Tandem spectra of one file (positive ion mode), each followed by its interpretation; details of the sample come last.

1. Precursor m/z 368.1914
- '79.0548': 6 = C6H7+
- '81.0705': 31 = C6H9+
- '85.0653': 13 = C5H9O+
- '99.0808': 5 = C6H11O+
- '113.0963': 64 = C7H13O+
- '143.0702': 6 = C7H11O3+
- '157.0859': 12 = C8H13O3+
- '171.1015': 100 = C9H15O3+ loss of C6H15NO6
Annotation?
Ion C15H30NO9+, likely [M+NH4]+ of C15H26O9; structure open. Confidence 0.88. Elutes at 8.2 min.
Ranked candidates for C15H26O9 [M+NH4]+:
  2,2-bis(ethoxycarbonyloxymethyl)butyl ethyl carbonate, CCOC(=O)OCC(CC)(COC(=O)OCC)COC(=O)OCC, p=15%
  not listed, p=85%

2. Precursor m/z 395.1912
- '79.0548': 6 = C6H7+
- '81.0705': 25 = C6H9+
- '85.0654': 7 = C5H9O+
- '113.0964': 28 = C7H13O+
- '117.0548': 100 = C5H9O3+
- '171.1015': 34 = C9H15O3+
Identity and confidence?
Ion formula probably C17H31O10+. Another ion of the same compound would help confirm this. Confidence 0.88. Elutes at 8.2 min.

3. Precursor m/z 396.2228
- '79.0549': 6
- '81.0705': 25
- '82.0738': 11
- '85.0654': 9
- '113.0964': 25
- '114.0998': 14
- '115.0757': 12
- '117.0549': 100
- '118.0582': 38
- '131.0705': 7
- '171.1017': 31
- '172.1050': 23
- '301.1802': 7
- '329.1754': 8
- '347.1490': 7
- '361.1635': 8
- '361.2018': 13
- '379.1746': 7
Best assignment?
Low-mass fragments fit 171.1017 C9H15O3+, 131.0705 C6H11O3+, 117.0549 C5H9O3+, 115.0757 C6H11O2+, 113.0964 C7H13O+. No confident formula. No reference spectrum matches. Elutes at 8.2 min.

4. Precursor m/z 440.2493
- '81.0705': 22 = C6H9+
- '95.0860': 8 = C7H11+
- '107.0859': 8 = C8H11+
- '113.0964': 19 = C7H13O+
- '115.0757': 19 = C6H11O2+
- '117.0549': 100 = C5H9O3+
- '118.0583': 12
- '125.0962': 8 = C8H13O+
- '145.0860': 14
- '171.1018': 40 = C9H15O3+
- '172.1049': 8
- '345.1697': 9
- '373.1640': 9
- '387.2189': 9
- '391.1751': 15
- '405.1889': 14
- '405.2296': 11
- '423.1978': 9
Annotation?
Ion formula probably C19H38NO10+. Another ion of the same compound would help confirm this. Confidence 0.67. Elutes at 8.3 min.

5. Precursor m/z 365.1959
- '95.0860': 43 = C7H11+
- '107.0859': 46 = C8H11+
- '109.1016': 40 = C8H13+
- '119.0858': 45 = C9H11+
- '121.1014': 47
- '123.0807': 42 = C8H11O+
- '127.1231': 61
- '133.1013': 42
- '245.1536': 40 = C16H21O2+ loss of C4H8O4
- '255.1382': 42 = C17H19O2+ loss of C3H10O4
- '269.1537': 47 = C18H21O2+ loss of C2H8O4
- '273.1490': 46 = C17H21O3+ loss of C3H8O3
- '287.1642': 67 = C18H23O3+ loss of C2H6O3
- '301.1801': 43 = C19H25O3+ loss of CH2O2 + H2O
- '315.1590': 55 = C19H23O4+ loss of CH6O2
- '333.1701': 60 = C19H25O5+ loss of CH4O
- '347.1852': 75 = C20H27O5+ loss of H2O
- '365.1943': 100 = precursor
Identity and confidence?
Ion C20H29O6+, likely [M+H]+ of C20H28O6; structure open. Confidence 0.71. Elutes at 8.3 min.

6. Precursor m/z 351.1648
- '79.0549': 10 = C6H7+
- '81.0705': 46 = C6H9+
- '85.0654': 26 = C5H9O+
- '99.0809': 9 = C6H11O+
- '113.0964': 100 = C7H13O+
- '143.0703': 10 = C7H11O3+
- '157.0860': 13 = C8H13O3+ loss of C7H14O6
- '171.1015': 87 = C9H15O3+ loss of C6H12O6
Identity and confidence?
Ion formula probably C15H27O9+. Another ion of the same compound would help confirm this. Confidence 0.87. Elutes at 8.3 min.

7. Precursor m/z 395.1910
- '79.0548': 6 = C6H7+
- '81.0705': 26 = C6H9+
- '85.0653': 7 = C5H9O+
- '113.0964': 28 = C7H13O+
- '117.0548': 100 = C5H9O3+
- '171.1016': 33 = C9H15O3+
What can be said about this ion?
Ion formula probably C17H31O10+. Another ion of the same compound would help confirm this. Confidence 0.89. Elutes at 8.3 min.

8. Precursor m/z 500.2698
- '81.0705': 11 = C6H9+
- '113.0965': 9 = C7H13O+
- '117.0549': 100 = C5H9O3+
- '161.0811': 3
- '171.1017': 20 = C9H15O3+
What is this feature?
Ion formula probably C21H42NO12+. This spectrum alone may not be enough to confirm it. Confidence 0.69. Elutes at 8.4 min.

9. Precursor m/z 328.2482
- '81.0705': 5 = C6H9+
- '83.0861': 6 = C6H11+
- '93.0704': 5 = C7H9+
- '95.0860': 5 = C7H11+
- '99.0445': 5 = C5H7O2+
- '107.0859': 6 = C8H11+
- '117.0549': 21 = C5H9O3+
- '144.1019': 5 = C7H14NO2+ loss of C11H20O2
- '149.1325': 7 = C11H17+ loss of C7H17NO4
- '157.0496': 22 = C7H9O4+ loss of C11H25N
- '162.1125': 66 = C7H16NO3+ loss of C11H18O
- '176.1281': 21 = C8H18NO3+ loss of C10H16O
- '233.1534': 7 = C15H21O2+ loss of C3H13NO2
- '261.1486': 6
- '269.1747': 100 = C15H25O4+ loss of C3H9N
- '279.1589': 8
- '293.1747': 9
- '328.2488': 87 = precursor
What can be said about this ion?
Ion C18H34NO4+, likely [M]+ of C18H34NO4; structure open. Confidence 0.82. Elutes at 8.4 min.

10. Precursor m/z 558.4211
- '99.0809': 5 = C6H11O+
- '101.0965': 4 = C6H13O+
- '115.0757': 15 = C6H11O2+
- '117.0913': 100 = C6H13O2+
- '131.0704': 26 = C6H11O3+
- '145.0860': 12
- '175.1330': 43 = C9H19O3+
- '233.1747': 16 = C12H25O4+
- '291.2165': 4
What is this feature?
Tentatively PPG (9), CC(O)COC(C)COC(C)COC(C)COC(C)COC(C)COC(C)COC(C)COC(C)CO (C27H56O10, [M+NH4]+). Likely class: Organooxygen compounds. Confidence 0.66. Elutes at 8.4 min.
Ranked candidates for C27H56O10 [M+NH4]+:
  PPG (9), CC(O)COC(C)COC(C)COC(C)COC(C)COC(C)COC(C)COC(C)COC(C)CO, p=66%
  not listed, p=34%

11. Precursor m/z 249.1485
- '119.0858': 24 = C9H11+ loss of C6H10O3
- '133.1013': 22
- '145.1013': 21
- '147.1168': 20 = C11H15+ loss of C4H6O3
- '157.1012': 21 = C12H13+ loss of C3H8O3
- '161.0961': 24 = C11H13O+ loss of C4H8O2
- '171.0804': 28 = C12H11O+ loss of C3H10O2
- '171.1168': 22 = C13H15+ loss of C2H6O3
- '175.0754': 24 = C11H11O2+ loss of C4H10O
- '175.1118': 32 = C12H15O+ loss of C3H6O2
- '175.1481': 21 = C13H19+ loss of C2H2O3
- '189.0910': 63 = C12H13O2+ loss of C3H8O
- '189.1273': 48 = C13H17O+ loss of C2H4O2
- '203.1431': 41 = C14H19O+ loss of CH2O2
- '217.0862': 58
- '217.1214': 28
- '231.1379': 53 = C15H19O2+ loss of H2O
- '249.1489': 100 = precursor
Which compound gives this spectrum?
Ion C15H21O3+, likely [M+H]+ of C15H20O3; structure open. Confidence 0.84. Elutes at 8.4 min.

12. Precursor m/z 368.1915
- '79.0548': 6 = C6H7+
- '81.0705': 29 = C6H9+
- '85.0654': 12 = C5H9O+
- '99.0809': 4 = C6H11O+
- '113.0964': 61 = C7H13O+
- '143.0703': 6 = C7H11O3+
- '157.0860': 12 = C8H13O3+
- '171.1015': 100 = C9H15O3+ loss of C6H15NO6
What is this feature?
Ion C15H30NO9+, likely [M+NH4]+ of C15H26O9; structure open. Confidence 0.88. Elutes at 8.4 min.
Ranked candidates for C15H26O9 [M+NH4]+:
  2,2-bis(ethoxycarbonyloxymethyl)butyl ethyl carbonate, CCOC(=O)OCC(CC)(COC(=O)OCC)COC(=O)OCC, p=15%
  not listed, p=85%

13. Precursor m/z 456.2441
- '79.0548': 4 = C6H7+
- '81.0705': 24 = C6H9+
- '85.0654': 4 = C5H9O+
- '113.0964': 22 = C7H13O+
- '117.0549': 100 = C5H9O3+
- '131.1068': 3
- '161.0809': 12 = C7H13O4+
- '171.1016': 50 = C9H15O3+
Identity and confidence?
Ion C19H38NO11+, likely [M+NH4]+ of C19H34O11; structure open. Confidence 0.88. Elutes at 8.4 min.

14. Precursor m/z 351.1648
- '79.0549': 11 = C6H7+
- '81.0705': 47 = C6H9+
- '85.0654': 26 = C5H9O+
- '95.0859': 4
- '99.0809': 9 = C6H11O+
- '107.0859': 4
- '113.0964': 100 = C7H13O+
- '143.0704': 9 = C7H11O3+
- '157.0861': 12 = C8H13O3+ loss of C7H14O6
- '171.1016': 82 = C9H15O3+ loss of C6H12O6
- '231.1375': 3
- '259.1331': 4
- '273.1484': 5
- '291.1591': 4
- '301.1433': 3
- '319.1537': 4
- '333.1692': 4
- '333.2059': 4
Best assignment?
Ion formula probably C15H27O9+. Another ion of the same compound would help confirm this. Confidence 0.85. Elutes at 8.4 min.

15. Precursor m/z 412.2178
- '79.0548': 4
- '81.0704': 20 = C6H9+
- '85.0653': 5 = C5H9O+
- '113.0964': 21 = C7H13O+
- '117.0548': 100 = C5H9O3+
- '171.1015': 43 = C9H15O3+
What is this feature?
Ion C17H34NO10+, likely [M+NH4]+ of C17H30O10; structure open. Confidence 0.88. Elutes at 8.5 min.

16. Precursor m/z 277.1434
- '143.0856': 10 = C11H11+ loss of C5H10O4
- '157.1012': 12 = C12H13+ loss of C4H8O4
- '161.0596': 15 = C10H9O2+ loss of C6H12O2
- '171.1170': 12 = C13H15+ loss of C3H6O4
- '171.1379': 86
- '173.0961': 9 = C12H13O+ loss of C4H8O3
- '175.1117': 18 = C12H15O+ loss of C4H6O3
- '189.1273': 12 = C13H17O+ loss of C3H4O3
- '193.0495': 69 = C10H9O4+ loss of C6H12
- '199.1118': 22 = C14H15O+ loss of C2H6O3
- '203.1065': 15 = C13H15O2+ loss of C3H6O2
- '217.0860': 9 = C13H13O3+ loss of C3H8O
- '217.1223': 73 = C14H17O2+ loss of C2H4O2
- '231.1377': 13 = C15H19O2+ loss of CH2O2
- '245.1171': 25 = C15H17O3+ loss of CH4O
- '259.1326': 20 = C16H19O3+ loss of H2O
- '259.1687': 13
- '277.1428': 100 = precursor
What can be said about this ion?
Composition C16H21O4+; not identified further. Confidence 0.99. Elutes at 8.5 min.

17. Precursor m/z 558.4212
- '87.0446': 4
- '97.0653': 4
- '99.0809': 5 = C6H11O+
- '101.0965': 5 = C6H13O+
- '115.0757': 18 = C6H11O2+
- '117.0549': 23 = C5H9O3+
- '117.0912': 100 = C6H13O2+
- '131.0704': 45 = C6H11O3+
- '145.0860': 23
- '175.1329': 40 = C9H19O3+
- '233.1746': 16 = C12H25O4+
- '291.2164': 4
Annotation?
[M+NH4]+ of C27H56O10; a weak lead is PPG (9), CC(O)COC(C)COC(C)COC(C)COC(C)COC(C)COC(C)COC(C)COC(C)CO or something close to it. Confidence 0.70. Elutes at 8.5 min.
Ranked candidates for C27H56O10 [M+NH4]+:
  PPG (9), CC(O)COC(C)COC(C)COC(C)COC(C)COC(C)COC(C)COC(C)COC(C)CO, p=48%
  not listed, p=52%

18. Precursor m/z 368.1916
- '79.0548': 5 = C6H7+
- '81.0704': 29 = C6H9+
- '85.0653': 12 = C5H9O+
- '99.0808': 5 = C6H11O+
- '113.0964': 61 = C7H13O+
- '143.0703': 6 = C7H11O3+
- '157.0860': 11 = C8H13O3+
- '171.1015': 100 = C9H15O3+ loss of C6H15NO6
What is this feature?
Ion C15H30NO9+, likely [M+NH4]+ of C15H26O9; structure open. Confidence 0.87. Elutes at 8.5 min.
Ranked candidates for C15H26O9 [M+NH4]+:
  2,2-bis(ethoxycarbonyloxymethyl)butyl ethyl carbonate, CCOC(=O)OCC(CC)(COC(=O)OCC)COC(=O)OCC, p=15%
  not listed, p=85%

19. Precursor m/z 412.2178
- '79.0549': 4
- '81.0705': 20 = C6H9+
- '85.0653': 4 = C5H9O+
- '87.0810': 4 = C5H11O+
- '113.0964': 20 = C7H13O+
- '115.0757': 7 = C6H11O2+
- '117.0548': 100 = C5H9O3+
- '171.1016': 44 = C9H15O3+
- '317.1742': 3
- '345.1689': 4
- '363.1794': 4
- '377.1947': 5
Annotation?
Ion C17H34NO10+, likely [M+NH4]+ of C17H30O10; structure open. Confidence 0.85. Elutes at 8.6 min.

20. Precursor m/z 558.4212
- '81.0705': 4
- '87.0446': 5 = C4H7O2+
- '97.0652': 5 = C6H9O+
- '99.0809': 7 = C6H11O+
- '101.0965': 6 = C6H13O+
- '115.0757': 20 = C6H11O2+
- '117.0549': 39 = C5H9O3+
- '117.0913': 100 = C6H13O2+
- '131.0704': 49 = C6H11O3+
- '145.0860': 27
- '175.1329': 42 = C9H19O3+
- '233.1746': 19 = C12H25O4+
- '291.2161': 4 = C15H31O5+
Annotation?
[M+NH4]+ of C27H56O10; a weak lead is PPG (9), CC(O)COC(C)COC(C)COC(C)COC(C)COC(C)COC(C)COC(C)COC(C)CO or something close to it. Confidence 0.70. Elutes at 8.6 min.
Ranked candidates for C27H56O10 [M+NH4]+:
  PPG (9), CC(O)COC(C)COC(C)COC(C)COC(C)COC(C)COC(C)COC(C)COC(C)CO, p=48%
  not listed, p=52%

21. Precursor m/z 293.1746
- '145.1012': 39
- '157.1012': 40 = C12H13+ loss of C5H12O4
- '159.1168': 41 = C12H15+ loss of C5H10O4
- '173.0961': 41 = C12H13O+ loss of C5H12O3
- '187.1118': 57 = C13H15O+ loss of C4H10O3
- '201.0910': 81
- '201.1273': 42 = C14H17O+ loss of C3H8O3
- '215.1071': 55 = C14H15O2+ loss of C3H10O2
- '215.1428': 57 = C15H19O+ loss of C2H6O3
- '219.1015': 58 = C13H15O3+ loss of C4H10O
- '233.1173': 63 = C14H17O3+ loss of C3H8O
- '233.1539': 64 = C15H21O2+ loss of C2H4O2
- '247.1331': 39 = C15H19O3+ loss of C2H6O
- '247.1696': 40 = C16H23O2+ loss of CH2O2
- '261.1126': 45
- '261.1487': 67 = C16H21O3+ loss of CH4O
- '275.1644': 70 = C17H23O3+ loss of H2O
- '293.1745': 100 = precursor
What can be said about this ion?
Composition C17H25O4+; not identified further. Confidence 1.00. Elutes at 8.6 min.

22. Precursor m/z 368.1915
- '79.0549': 6 = C6H7+
- '81.0705': 30 = C6H9+
- '85.0654': 13 = C5H9O+
- '99.0809': 5 = C6H11O+
- '113.0964': 59 = C7H13O+
- '143.0704': 6 = C7H11O3+
- '157.0860': 12 = C8H13O3+
- '167.1066': 3
- '171.1016': 100 = C9H15O3+ loss of C6H15NO6
- '273.1483': 3
- '287.2001': 6
- '305.1737': 3
- '319.1532': 3
- '333.1686': 4
- '333.2055': 6
- '351.1740': 4
Best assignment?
Ion C15H30NO9+, likely [M+NH4]+ of C15H26O9; structure open. Confidence 0.85. Elutes at 8.6 min.
Ranked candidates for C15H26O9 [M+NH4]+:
  2,2-bis(ethoxycarbonyloxymethyl)butyl ethyl carbonate, CCOC(=O)OCC(CC)(COC(=O)OCC)COC(=O)OCC, p=15%
  not listed, p=85%

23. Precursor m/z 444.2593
- '83.0861': 7 = C6H11+
- '87.0446': 6 = C4H7O2+
- '111.0808': 6 = C7H11O+
- '117.0549': 100 = C5H9O3+
- '121.0650': 7 = C8H9O+
- '129.0911': 11 = C7H13O2+
- '147.0441': 17 = C9H7O2+
- '161.0598': 3
- '165.0910': 5 = C10H13O2+
- '179.0703': 6 = C10H11O3+
- '213.1275': 4
- '231.1380': 15 = C15H19O2+
- '245.1536': 4
- '263.1642': 12 = C16H23O3+ loss of C6H15NO5
- '265.1067': 5
- '275.1640': 9
- '349.2010': 31 = C20H29O5+ loss of C2H9NO3
- '409.2202': 40
What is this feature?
Ion C22H38NO8+, likely [M+NH4]+ of C22H34O8; structure open. Confidence 0.87. Elutes at 8.7 min.

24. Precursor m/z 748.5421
- '75.0447': 66 = C3H7O2+
- '87.0446': 5 = C4H7O2+
- '91.0395': 9 = C3H7O3+
- '95.0497': 6 = C6H7O+
- '97.0653': 33 = C6H9O+
- '99.0809': 30 = C6H11O+
- '113.0600': 43 = C6H9O2+
- '115.0756': 100 = C6H11O2+
- '117.0912': 67 = C6H13O2+
- '131.0705': 10 = C6H11O3+
- '133.0860': 99
- '173.1173': 73 = C9H17O3+
- '175.1330': 23 = C9H19O3+
- '191.1278': 50 = C9H19O4+
- '231.1589': 13 = C12H23O4+
- '233.1748': 5 = C12H25O4+
- '249.1695': 26 = C12H25O5+
- '307.2114': 15 = C15H31O6+
What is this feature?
Ion C36H78NO14+, likely [M+NH4]+ of C36H74O14; structure open. Confidence 0.80. Elutes at 8.7 min.

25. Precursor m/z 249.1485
- '119.0858': 23 = C9H11+ loss of C6H10O3
- '133.1012': 20
- '145.1013': 19
- '147.0805': 19 = C10H11O+ loss of C5H10O2
- '147.1168': 22 = C11H15+ loss of C4H6O3
- '161.0961': 26 = C11H13O+ loss of C4H8O2
- '161.1325': 20 = C12H17+ loss of C3H4O3
- '171.0804': 19 = C12H11O+ loss of C3H10O2
- '171.1169': 22 = C13H15+ loss of C2H6O3
- '175.0755': 31 = C11H11O2+ loss of C4H10O
- '175.1118': 32 = C12H15O+ loss of C3H6O2
- '189.0911': 38 = C12H13O2+ loss of C3H8O
- '189.1274': 61 = C13H17O+ loss of C2H4O2
- '203.1432': 35 = C14H19O+ loss of CH2O2
- '217.0862': 45
- '217.1219': 35 = C14H17O2+ loss of CH4O
- '231.1379': 50 = C15H19O2+ loss of H2O
- '249.1483': 100 = precursor
What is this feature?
Ion C15H21O3+, likely [M+H]+ of C15H20O3; structure open. Confidence 0.84. Elutes at 8.7 min.

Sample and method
Source given for the study: environmental samples
Mass spectrometer: Q Exactive
Preparation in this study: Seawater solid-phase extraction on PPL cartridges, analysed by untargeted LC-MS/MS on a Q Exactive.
Material: coastal sea water DOM
Extract: PPL solid-phase extraction
Project: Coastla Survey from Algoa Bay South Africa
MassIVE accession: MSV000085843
